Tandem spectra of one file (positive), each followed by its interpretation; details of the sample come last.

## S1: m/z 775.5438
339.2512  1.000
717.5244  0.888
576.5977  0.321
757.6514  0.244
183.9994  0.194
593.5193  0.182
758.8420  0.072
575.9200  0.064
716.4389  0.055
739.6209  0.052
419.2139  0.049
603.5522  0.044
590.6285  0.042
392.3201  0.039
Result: Ion formula probably C42H80O10P+. A better scan would help confirm this. RT 2879 s.

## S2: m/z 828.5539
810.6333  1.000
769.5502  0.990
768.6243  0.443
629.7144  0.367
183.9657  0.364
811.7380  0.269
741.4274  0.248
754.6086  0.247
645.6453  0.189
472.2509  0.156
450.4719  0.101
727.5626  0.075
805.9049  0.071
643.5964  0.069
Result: Ion formula probably C41H83NO13P+. This ion alone may not settle the call. Much of the strong signal is not assigned to this ion. RT 2909 s.

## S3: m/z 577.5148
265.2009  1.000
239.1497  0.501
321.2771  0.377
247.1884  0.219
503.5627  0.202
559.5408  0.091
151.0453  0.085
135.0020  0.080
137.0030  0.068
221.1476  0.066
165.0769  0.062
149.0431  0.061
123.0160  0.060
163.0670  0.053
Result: The ion is C37H69O4+. A better scan would help confirm this. RT 2919 s.

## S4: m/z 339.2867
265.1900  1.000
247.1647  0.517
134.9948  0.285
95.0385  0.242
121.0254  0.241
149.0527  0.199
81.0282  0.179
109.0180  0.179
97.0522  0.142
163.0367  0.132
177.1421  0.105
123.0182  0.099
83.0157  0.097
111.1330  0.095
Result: Ion formula probably C21H39O3+. A better scan would help confirm this. Much of the strong signal is not assigned to this ion. RT 2896 s.

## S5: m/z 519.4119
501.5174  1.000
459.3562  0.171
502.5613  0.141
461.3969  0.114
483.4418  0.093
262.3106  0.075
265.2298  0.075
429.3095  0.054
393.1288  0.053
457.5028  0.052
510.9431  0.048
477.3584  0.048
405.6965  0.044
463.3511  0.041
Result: Ion formula probably C31H55N2O4+. A better scan would help confirm this. RT 2918 s.

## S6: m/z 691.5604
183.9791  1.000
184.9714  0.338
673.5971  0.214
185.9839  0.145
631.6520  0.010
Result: Likely inorganic or metal-containing ion. A better scan would help confirm this. Confidence 0.77. RT 2891 s.

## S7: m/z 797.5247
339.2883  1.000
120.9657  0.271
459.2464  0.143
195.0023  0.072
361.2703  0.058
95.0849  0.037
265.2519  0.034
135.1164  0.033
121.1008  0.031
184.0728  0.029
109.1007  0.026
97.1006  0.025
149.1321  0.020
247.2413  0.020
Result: Ion formula probably C42H79NaO10P+. RT 2876 s.

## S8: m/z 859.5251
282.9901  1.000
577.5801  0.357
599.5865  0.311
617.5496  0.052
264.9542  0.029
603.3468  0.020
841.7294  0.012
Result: Ion formula probably C43H81NaO13P+. A better scan would help confirm this. RT 2926 s.

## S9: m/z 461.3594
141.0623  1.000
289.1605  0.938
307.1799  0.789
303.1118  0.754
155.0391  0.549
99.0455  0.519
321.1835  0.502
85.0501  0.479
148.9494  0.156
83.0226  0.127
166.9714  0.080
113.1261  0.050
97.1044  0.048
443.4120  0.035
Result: The ion is C29H49O4+. A better scan would help confirm this. Much of the strong signal is not assigned to this ion. RT 2903 s.

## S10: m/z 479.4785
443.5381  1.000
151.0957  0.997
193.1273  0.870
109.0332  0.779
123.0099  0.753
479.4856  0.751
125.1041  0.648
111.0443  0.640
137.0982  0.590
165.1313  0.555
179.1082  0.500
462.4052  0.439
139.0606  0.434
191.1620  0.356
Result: Small ions: 111.0443 C6H7O2+. RT 2870 s.

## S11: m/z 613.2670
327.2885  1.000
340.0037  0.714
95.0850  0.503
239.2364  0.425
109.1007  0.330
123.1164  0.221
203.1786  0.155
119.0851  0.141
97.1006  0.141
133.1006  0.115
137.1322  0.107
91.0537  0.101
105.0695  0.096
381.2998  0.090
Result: Small ions: 123.1164 C9H15+, 119.0851 C9H11+, 109.1007 C8H13+, 97.1006 C7H13+, 95.0850 C7H11+. RT 2873 s.

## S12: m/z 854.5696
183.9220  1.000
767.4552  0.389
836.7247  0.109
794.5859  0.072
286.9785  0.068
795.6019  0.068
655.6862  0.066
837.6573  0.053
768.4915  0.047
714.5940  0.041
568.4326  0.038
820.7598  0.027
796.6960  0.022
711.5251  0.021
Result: Ion formula probably C43H85NO13P+. A better scan would help confirm this. Much of the strong signal is not assigned to this ion. RT 2921 s.

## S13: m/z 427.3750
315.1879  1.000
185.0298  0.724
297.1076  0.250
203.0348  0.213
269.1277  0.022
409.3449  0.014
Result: The ion is C26H51O4+. A better scan would help confirm this. Much of the strong signal is not assigned to this ion. RT 2876 s.

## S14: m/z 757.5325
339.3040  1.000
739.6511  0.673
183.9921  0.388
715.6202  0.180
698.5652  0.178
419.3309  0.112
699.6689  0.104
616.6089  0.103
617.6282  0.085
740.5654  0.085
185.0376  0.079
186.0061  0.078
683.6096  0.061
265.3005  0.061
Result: Ion formula probably C42H78O9P+. A better scan would help confirm this. Confidence 0.72. RT 2900 s.

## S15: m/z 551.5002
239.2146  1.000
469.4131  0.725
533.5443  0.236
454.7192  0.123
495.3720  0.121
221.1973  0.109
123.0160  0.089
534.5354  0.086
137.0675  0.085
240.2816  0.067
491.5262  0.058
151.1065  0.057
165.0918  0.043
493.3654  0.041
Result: The ion is C35H67O4+. A better scan would help confirm this. RT 2885 s.

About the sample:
Source: Homo sapiens
Instrument: LTQ Orbitrap Velos
Study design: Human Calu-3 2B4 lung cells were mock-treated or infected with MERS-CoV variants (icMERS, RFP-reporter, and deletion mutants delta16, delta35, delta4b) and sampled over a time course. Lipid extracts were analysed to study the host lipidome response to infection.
Time: 0 hours
Method: lipidomics, positive mode
Treatment: MERS-CoV delta16 mutant infection
Material: Calu-3 2B4 cells
Data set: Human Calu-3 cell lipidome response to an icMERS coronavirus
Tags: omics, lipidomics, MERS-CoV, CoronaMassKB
